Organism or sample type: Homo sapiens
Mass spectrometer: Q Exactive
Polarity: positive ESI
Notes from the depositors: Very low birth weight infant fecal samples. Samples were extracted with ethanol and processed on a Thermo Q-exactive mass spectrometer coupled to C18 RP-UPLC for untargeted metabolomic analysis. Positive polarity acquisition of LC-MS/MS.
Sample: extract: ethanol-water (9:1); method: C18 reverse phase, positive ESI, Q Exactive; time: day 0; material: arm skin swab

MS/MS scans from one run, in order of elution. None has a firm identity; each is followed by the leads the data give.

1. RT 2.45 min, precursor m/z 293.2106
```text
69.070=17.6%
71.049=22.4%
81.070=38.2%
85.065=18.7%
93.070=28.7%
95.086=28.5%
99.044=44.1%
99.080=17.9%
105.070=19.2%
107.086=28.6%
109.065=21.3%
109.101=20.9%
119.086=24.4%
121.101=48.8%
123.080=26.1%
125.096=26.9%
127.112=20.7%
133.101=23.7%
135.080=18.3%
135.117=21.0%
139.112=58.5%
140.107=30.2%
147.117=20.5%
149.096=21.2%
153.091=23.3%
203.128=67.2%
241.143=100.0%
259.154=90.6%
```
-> Ion formula C18H29O3+; adduct and structure open.
Assigned peaks: 153.091 C9H13O2+ | 149.096 C10H13O+ | 147.117 C11H15+ | 139.112 C9H15O+ | 135.117 C10H15+ | 135.080 C9H11O+ | 133.101 C10H13+ | 127.112 C8H15O+ | 121.101 C9H13+ | 119.086 C9H11+ | 109.101 C8H13+ | 109.065 C7H9O+ | 107.086 C8H11+ | 105.070 C8H9+ | 99.080 C6H11O+ | 99.044 C5H7O2+ | 95.086 C7H11+ | 93.070 C7H9+ | 85.065 C5H9O+ | 81.070 C6H9+ | 71.049 C4H7O+ | 69.070 C5H9+

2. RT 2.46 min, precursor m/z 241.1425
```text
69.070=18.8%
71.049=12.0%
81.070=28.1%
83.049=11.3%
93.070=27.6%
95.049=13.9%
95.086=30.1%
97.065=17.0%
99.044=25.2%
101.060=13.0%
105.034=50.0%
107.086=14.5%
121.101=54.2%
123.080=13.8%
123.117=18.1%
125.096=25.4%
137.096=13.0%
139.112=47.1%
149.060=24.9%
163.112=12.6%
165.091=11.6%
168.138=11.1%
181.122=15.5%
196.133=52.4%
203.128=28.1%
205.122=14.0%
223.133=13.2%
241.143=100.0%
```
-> Ion formula C13H21O4+; adduct and structure open. This scan alone may not settle the call.
Ranked candidates for C13H20O4 [M+H]+: tridecane-2,5,8,11-tetrone, CCC(=O)CCC(=O)CCC(=O)CCC(C)=O 0.09 | tridecane-2,5,8,12-tetrone, CC(=O)CCCC(=O)CCC(=O)CCC(C)=O 0.05 | tridecane-2,5,9,12-tetrone, CC(=O)CCC(=O)CCCC(=O)CCC(C)=O 0.05 | other 0.81
Assigned peaks: 241.143 precursor | 223.133 C13H19O3+ (H2O lost) | 205.122 C13H17O2+ (2 H2O lost) | 203.128 C10H19O4+ (C3H2 lost) | 181.122 C11H17O2+ (C2H4O2 lost) | 165.091 C10H13O2+ (C3H8O2 lost) | 163.112 C11H15O+ (C2H6O3 lost) | 139.112 C9H15O+ | 137.096 C9H13O+ | 123.117 C9H15+ | 121.101 C9H13+ | 107.086 C8H11+ | 105.034 C7H5O+ | 101.060 C5H9O2+ | 99.044 C5H7O2+ | 97.065 C6H9O+ | 95.086 C7H11+ | 95.049 C6H7O+ | 93.070 C7H9+ | 83.049 C5H7O+ | 81.070 C6H9+ | 71.049 C4H7O+ | 69.070 C5H9+

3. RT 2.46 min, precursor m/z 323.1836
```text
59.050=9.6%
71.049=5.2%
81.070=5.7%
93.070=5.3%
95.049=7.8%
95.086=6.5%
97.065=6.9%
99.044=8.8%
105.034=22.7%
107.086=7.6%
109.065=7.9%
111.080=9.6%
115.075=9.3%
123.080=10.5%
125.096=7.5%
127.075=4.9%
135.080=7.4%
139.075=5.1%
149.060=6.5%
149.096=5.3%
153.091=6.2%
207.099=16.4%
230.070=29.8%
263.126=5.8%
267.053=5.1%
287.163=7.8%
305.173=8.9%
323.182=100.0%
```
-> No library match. Formula: undetermined. Mass differences fit H2O to 305.173, 2 H2O to 287.163. Small ions: 149.096 C10H13O+, 107.086 C8H11+, 97.065 C6H9O+, 95.086 C7H11+, 93.070 C7H9+, 81.070 C6H9+, 71.049 C4H7O+, 59.050 C3H7O+.

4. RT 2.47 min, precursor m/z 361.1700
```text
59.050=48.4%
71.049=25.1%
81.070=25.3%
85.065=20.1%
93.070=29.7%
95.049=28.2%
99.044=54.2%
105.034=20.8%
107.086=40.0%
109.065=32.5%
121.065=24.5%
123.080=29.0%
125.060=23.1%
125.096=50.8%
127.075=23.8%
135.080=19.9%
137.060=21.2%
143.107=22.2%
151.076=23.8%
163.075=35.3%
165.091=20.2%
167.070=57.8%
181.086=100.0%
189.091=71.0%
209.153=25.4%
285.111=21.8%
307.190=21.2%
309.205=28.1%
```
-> Possibly a dimer of the ion at 181.086. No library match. Formula candidates: C13H29O11+ 0.35. Small ions: 109.065 C7H9O+, 107.086 C8H11+, 93.070 C7H9+, 85.065 C5H9O+, 81.070 C6H9+, 71.049 C4H7O+, 59.050 C3H7O+.

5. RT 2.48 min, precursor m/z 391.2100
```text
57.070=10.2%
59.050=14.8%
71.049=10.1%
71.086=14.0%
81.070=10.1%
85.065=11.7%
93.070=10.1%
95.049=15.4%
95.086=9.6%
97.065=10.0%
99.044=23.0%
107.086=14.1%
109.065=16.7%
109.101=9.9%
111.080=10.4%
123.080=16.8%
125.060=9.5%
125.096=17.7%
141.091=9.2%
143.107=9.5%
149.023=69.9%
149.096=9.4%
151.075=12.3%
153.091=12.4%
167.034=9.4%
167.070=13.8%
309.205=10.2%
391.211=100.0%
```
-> C22H31O6+; most likely C22H30O6 as [M+H]+. No structure assigned. This scan alone may not settle the call.
Assigned peaks: 391.211 precursor | 309.205 C18H29O4+ (C4H2O2 lost) | 167.070 C9H11O3+ | 167.034 C8H7O4+ | 153.091 C9H13O2+ | 151.075 C9H11O2+ | 149.096 C10H13O+ | 149.023 C8H5O3+ | 143.107 C8H15O2+ | 141.091 C8H13O2+ | 125.060 C7H9O2+ | 111.080 C7H11O+ | 109.101 C8H13+ | 109.065 C7H9O+ | 107.086 C8H11+ | 99.044 C5H7O2+ | 97.065 C6H9O+ | 95.086 C7H11+ | 95.049 C6H7O+ | 93.070 C7H9+ | 85.065 C5H9O+ | 81.070 C6H9+ | 71.086 C5H11+ | 71.049 C4H7O+ | 59.050 C3H7O+ | 57.070 C4H9+

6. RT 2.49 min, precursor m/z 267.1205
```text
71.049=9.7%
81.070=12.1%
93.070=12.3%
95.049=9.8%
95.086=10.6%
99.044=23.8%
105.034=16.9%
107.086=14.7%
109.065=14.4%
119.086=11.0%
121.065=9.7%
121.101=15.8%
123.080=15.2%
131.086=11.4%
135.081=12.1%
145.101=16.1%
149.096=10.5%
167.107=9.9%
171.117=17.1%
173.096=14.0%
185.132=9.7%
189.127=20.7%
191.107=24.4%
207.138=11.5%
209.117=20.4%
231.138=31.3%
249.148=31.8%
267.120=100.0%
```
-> C12H20NaO5+; most likely C12H20O5 as [M+Na]+. No structure assigned.
Assigned peaks: 267.120 precursor | 209.117 C12H17O3+ (H3NaO2 lost) | 191.107 C12H15O2+ (H5NaO3 lost) | 173.096 C12H13O+ (H7NaO4 lost) | 167.107 C10H15O2+ | 149.096 C10H13O+ | 145.101 C11H13+ | 135.081 C9H11O+ | 131.086 C10H11+ | 121.101 C9H13+ | 121.065 C8H9O+ | 119.086 C9H11+ | 109.065 C7H9O+ | 107.086 C8H11+ | 105.034 C7H5O+ | 99.044 C5H7O2+ | 95.086 C7H11+ | 95.049 C6H7O+ | 93.070 C7H9+ | 81.070 C6H9+ | 71.049 C4H7O+

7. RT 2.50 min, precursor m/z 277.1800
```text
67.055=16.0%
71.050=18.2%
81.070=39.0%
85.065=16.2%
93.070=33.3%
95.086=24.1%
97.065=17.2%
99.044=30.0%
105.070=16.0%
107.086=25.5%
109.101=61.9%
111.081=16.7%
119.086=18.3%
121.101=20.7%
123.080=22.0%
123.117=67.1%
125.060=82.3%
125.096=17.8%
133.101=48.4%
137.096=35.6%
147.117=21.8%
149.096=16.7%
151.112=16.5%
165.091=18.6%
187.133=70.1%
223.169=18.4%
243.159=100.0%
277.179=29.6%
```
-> Ion formula C17H25O3+; adduct and structure open.
Assigned peaks: 277.179 precursor | 223.169 C14H23O2+ (C3H2O lost) | 187.133 C10H19O3+ (C7H6 lost) | 165.091 C10H13O2+ | 151.112 C10H15O+ | 149.096 C10H13O+ | 147.117 C11H15+ | 137.096 C9H13O+ | 133.101 C10H13+ | 125.060 C7H9O2+ | 123.117 C9H15+ | 121.101 C9H13+ | 119.086 C9H11+ | 111.081 C7H11O+ | 109.101 C8H13+ | 107.086 C8H11+ | 105.070 C8H9+ | 99.044 C5H7O2+ | 97.065 C6H9O+ | 95.086 C7H11+ | 93.070 C7H9+ | 85.065 C5H9O+ | 81.070 C6H9+ | 71.050 C4H7O+ | 67.055 C5H7+

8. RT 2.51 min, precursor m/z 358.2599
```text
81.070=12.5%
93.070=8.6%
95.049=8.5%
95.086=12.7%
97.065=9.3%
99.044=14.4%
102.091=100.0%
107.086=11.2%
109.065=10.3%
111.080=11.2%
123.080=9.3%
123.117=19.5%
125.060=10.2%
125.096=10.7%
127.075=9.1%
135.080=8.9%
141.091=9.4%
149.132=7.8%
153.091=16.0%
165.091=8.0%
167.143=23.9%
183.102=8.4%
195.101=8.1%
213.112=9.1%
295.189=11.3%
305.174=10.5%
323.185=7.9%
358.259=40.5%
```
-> Ion formula probably C19H36NO5+.
Assigned peaks: 358.259 precursor | 295.189 C17H27O4+ (C2H9NO lost) | 213.112 C11H17O4+ | 195.101 C11H15O3+ | 183.102 C10H15O3+ | 167.143 C11H19O+ | 165.091 C10H13O2+ | 153.091 C9H13O2+ | 149.132 C11H17+ | 141.091 C8H13O2+ | 135.080 C9H11O+ | 127.075 C7H11O2+ | 125.060 C7H9O2+ | 123.117 C9H15+ | 111.080 C7H11O+ | 109.065 C7H9O+ | 107.086 C8H11+ | 102.091 C5H12NO+ | 99.044 C5H7O2+ | 97.065 C6H9O+ | 95.086 C7H11+ | 95.049 C6H7O+ | 93.070 C7H9+ | 81.070 C6H9+
